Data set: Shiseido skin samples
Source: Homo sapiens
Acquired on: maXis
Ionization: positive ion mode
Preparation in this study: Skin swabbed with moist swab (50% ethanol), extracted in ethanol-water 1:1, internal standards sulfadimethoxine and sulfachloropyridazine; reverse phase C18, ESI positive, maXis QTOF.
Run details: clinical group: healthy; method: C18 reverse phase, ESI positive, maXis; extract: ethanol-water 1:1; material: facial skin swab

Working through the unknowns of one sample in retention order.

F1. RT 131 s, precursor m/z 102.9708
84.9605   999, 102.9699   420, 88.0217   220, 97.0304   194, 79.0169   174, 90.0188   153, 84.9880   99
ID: Reads as inorganic or metal-containing ion. A better scan would help confirm this.

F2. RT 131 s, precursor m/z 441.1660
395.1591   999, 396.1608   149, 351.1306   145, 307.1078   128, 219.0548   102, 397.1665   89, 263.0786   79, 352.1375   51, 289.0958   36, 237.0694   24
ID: Mass differences fit CH2O2 to 395.1591. Formula candidates: C23H25N2O7+ (score 0.65, explains 81%). If right, neutral C23H24N2O7, [M+H]+. If C23H25N2O7+: main product ions: 395.1591 C22H23N2O5+, 352.1375 C17H22NO7+, 307.1078 C18H15N2O3+.

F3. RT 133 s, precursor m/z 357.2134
357.2114   999 "C15H33O9+ precursor", 133.0859   370 "C6H13O3+", 195.1240   153 "C8H19O5+", 189.1115   119 "C9H17O4+", 271.9235   103, 145.0882   99, 251.1488   75 "C11H23O6+", 313.1849   73 "C13H29O8+ (C2H4O lost)", 89.0605   69 "C4H9O2+", 207.1218   69 "C9H19O5+"
ID: Ion formula probably C15H33O9+.
Possible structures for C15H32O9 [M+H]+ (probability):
  1,3-bis[2-[2-(2-hydroxyethoxy)ethoxy]ethoxy]propan-2-ol, OCCOCCOCCOCC(O)COCCOCCOCCO, p=0.22
  OCCOCCOCCOCCOCCOCCOCC(O)CO, p=0.09
  COC(O)COCCOCCOCCOCCOCCOCCO, p=0.07
  OCCOCCOCC(COCCOCCO)OCCOCCO, p=0.07
  OCCOCCOCC(COCCO)(COCCO)COCCO, p=0.07
  something else, p=0.48

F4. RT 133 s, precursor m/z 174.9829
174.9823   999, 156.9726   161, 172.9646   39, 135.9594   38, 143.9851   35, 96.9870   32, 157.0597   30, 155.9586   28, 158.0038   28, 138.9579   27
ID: Reads as inorganic or metal-containing ion. A better scan would help confirm this.

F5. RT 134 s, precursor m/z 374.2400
357.2141   999 "C15H33O9+ (NH3 lost)", 356.8891   152, 232.9383   144, 358.2203   142, 134.0887   134, 151.0928   125, 133.0873   111 "C6H13O3+", 358.8920   104, 145.0782   96, 354.9017   83
ID: C15H36NO9+; most likely C15H32O9 as [M+NH4]+. No structure assigned. A better scan would help confirm this.
Possible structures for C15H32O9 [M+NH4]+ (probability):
  OCCOCCOCCOCCOCC(O)COCCOCCO (in silico), p=0.05
  1,3-bis[2-[2-(2-hydroxyethoxy)ethoxy]ethoxy]propan-2-ol, OCCOCCOCCOCC(O)COCCOCCOCCO, p=0.05
  OCCOCCOCCOCCOCCOCC(O)COCCO (in silico), p=0.03
  something else, p=0.87

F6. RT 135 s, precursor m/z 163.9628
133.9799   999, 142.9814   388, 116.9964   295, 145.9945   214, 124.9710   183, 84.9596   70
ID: Reads as inorganic or metal-containing ion.

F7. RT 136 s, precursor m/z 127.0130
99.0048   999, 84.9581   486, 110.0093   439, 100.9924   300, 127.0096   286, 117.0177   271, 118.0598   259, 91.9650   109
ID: Reads as inorganic or metal-containing ion. A better scan would help confirm this.

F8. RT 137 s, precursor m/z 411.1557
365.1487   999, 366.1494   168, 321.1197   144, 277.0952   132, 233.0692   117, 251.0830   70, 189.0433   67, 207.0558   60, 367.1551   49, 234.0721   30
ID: Mass differences fit CH2O2 to 365.1487. Formula candidates: C22H23N2O6+ (score 0.73, explains 83%). If right, neutral C22H22N2O6, [M+H]+. If C22H23N2O6+: main product ions: 365.1487 C21H21N2O4+, 233.0692 C15H9N2O+, 207.0558 C13H7N2O+.
